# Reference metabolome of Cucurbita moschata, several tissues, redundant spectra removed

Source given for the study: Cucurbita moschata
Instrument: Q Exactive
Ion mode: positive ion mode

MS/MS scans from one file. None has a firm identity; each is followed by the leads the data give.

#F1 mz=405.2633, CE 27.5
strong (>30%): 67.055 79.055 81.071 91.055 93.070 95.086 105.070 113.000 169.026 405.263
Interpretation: Composition C24H37O5+; not identified further. Confidence 0.99.
Fragment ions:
- 67.055 C5H7+
- 79.055 C6H7+
- 81.071 C6H9+
- 91.055 C7H7+
- 93.070 C7H9+
- 95.086 C7H11+
- 105.070 C8H9+
- 405.263 precursor

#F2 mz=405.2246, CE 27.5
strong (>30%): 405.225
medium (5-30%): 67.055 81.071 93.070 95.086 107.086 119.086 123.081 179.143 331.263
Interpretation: Fragments with one fitting formula: 123.081 C8H11O+, 119.086 C9H11+, 107.086 C8H11+, 95.086 C7H11+, 93.070 C7H9+, 81.071 C6H9+. No confident formula. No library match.

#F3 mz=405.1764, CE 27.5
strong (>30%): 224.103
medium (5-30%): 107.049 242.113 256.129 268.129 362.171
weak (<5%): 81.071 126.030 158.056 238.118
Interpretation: Likely formula C19H24N4O6 ([M+H]+, ion C19H25N4O6+). Confidence 0.87.
Fragment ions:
- 107.049 C7H7O+
- 126.030 C4H4N3O2+
- 224.103 C10H14N3O3+
- 242.113 C10H16N3O4+
- 256.129 C11H18N3O4+
- 268.129 C12H18N3O4+

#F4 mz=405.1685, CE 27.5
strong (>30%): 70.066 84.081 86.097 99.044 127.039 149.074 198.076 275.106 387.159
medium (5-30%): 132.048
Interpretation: Losses from the precursor: H2O to 387.159. Fragments with one fitting formula: 127.039 C6H7O3+, 99.044 C5H7O2+, 86.097 C5H12N+, 84.081 C5H10N+. Possible markers: 84.081 (lysine or pipecolate immonium). No confident formula. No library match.

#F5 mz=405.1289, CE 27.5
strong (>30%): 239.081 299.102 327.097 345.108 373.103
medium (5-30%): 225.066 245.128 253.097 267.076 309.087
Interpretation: Likely formula C19H20N2O8 ([M+H]+, ion C19H21N2O8+).

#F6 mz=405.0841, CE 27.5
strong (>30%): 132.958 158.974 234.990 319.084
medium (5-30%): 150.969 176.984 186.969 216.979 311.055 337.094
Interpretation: Formula candidates: C14H24NaO8P2+ 0.15. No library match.

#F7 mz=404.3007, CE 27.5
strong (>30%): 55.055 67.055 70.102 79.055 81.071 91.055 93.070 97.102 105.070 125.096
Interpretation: Composition C21H42NO6+; not identified further. Confidence 1.00.
Fragment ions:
- 55.055 C4H7+
- 67.055 C5H7+
- 79.055 C6H7+
- 81.071 C6H9+
- 91.055 C7H7+
- 93.070 C7H9+
- 97.102 C7H13+
- 105.070 C8H9+
- 125.096 C8H13O+

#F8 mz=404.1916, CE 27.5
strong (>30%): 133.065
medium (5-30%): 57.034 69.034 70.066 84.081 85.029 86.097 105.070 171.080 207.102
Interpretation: Formula candidates: C18H30NO9+ 0.63. Assuming C18H30NO9+: assigned ions: 207.102 C12H15O3+, 171.080 C12H11O+, 133.065 C9H9O+, 105.070 C8H9+, 85.029 C4H5O2+, 69.034 C4H5O+, 57.034 C3H5O+. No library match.

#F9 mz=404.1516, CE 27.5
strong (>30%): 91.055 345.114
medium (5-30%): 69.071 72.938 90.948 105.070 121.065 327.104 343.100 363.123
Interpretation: Fragments with one fitting formula: 121.065 C8H9O+, 105.070 C8H9+, 91.055 C7H7+, 69.071 C5H9+. Possible markers: 91.055 (benzyl or tropylium). No confident formula. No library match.

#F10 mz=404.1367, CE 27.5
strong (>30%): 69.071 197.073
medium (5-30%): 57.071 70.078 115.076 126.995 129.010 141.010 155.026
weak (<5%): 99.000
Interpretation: Likely formula C20H22ClN3O4 ([M+H]+, ion C20H23ClN3O4+). Confidence 0.79.
Fragment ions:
- 57.071 C4H9+
- 69.071 C5H9+
- 99.000 C5H4Cl+
- 115.076 C6H11O2+
- 126.995 C6H4ClO+
- 129.010 C6H6ClO+
- 141.010 C7H6ClO+
- 155.026 C8H8ClO+
- 197.073 C11H14ClO+

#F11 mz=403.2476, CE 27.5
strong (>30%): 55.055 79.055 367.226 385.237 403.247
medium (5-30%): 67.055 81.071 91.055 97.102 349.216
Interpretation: Composition C24H35O5+; not identified further. Confidence 1.00.
Fragment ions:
- 55.055 C4H7+
- 67.055 C5H7+
- 79.055 C6H7+
- 81.071 C6H9+
- 91.055 C7H7+
- 97.102 C7H13+
- 403.247 precursor

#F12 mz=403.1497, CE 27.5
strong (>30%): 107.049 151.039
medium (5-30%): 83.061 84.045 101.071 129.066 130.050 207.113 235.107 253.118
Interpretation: Fragments with one fitting formula: 151.039 C8H7O3+, 130.050 C5H8NO3+, 129.066 C5H9N2O2+, 107.049 C7H7O+, 101.071 C4H9N2O+, 84.045 C4H6NO+, 83.061 C4H7N2+. No confident formula. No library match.

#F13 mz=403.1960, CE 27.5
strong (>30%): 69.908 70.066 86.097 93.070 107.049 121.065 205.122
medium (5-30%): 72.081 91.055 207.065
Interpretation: Fragments with one fitting formula: 121.065 C8H9O+, 107.049 C7H7O+, 93.070 C7H9+, 91.055 C7H7+, 86.097 C5H12N+, 72.081 C4H10N+, 70.066 C4H8N+. Possible markers: 91.055 (benzyl or tropylium), 86.097 (leucine or isoleucine immonium), 70.066 (proline immonium). No confident formula. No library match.

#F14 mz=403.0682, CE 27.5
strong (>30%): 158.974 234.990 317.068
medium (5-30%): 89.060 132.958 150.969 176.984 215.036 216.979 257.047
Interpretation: Losses from the precursor: C3H2O3 to 317.068. Fragments with one fitting formula: 89.060 C4H9O2+. Possible markers: 89.060 (polyethylene glycol unit). Formula candidates: C14H22NaO8P2+ 0.22. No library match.

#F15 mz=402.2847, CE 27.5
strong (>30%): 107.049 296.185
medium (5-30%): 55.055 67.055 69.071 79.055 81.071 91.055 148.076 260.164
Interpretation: Likely formula C21H36O6 ([M+NH4]+, ion C21H40NO6+). Confidence 0.82.
Fragment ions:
- 55.055 C4H7+
- 67.055 C5H7+
- 69.071 C5H9+
- 79.055 C6H7+
- 81.071 C6H9+
- 91.055 C7H7+
- 107.049 C7H7O+
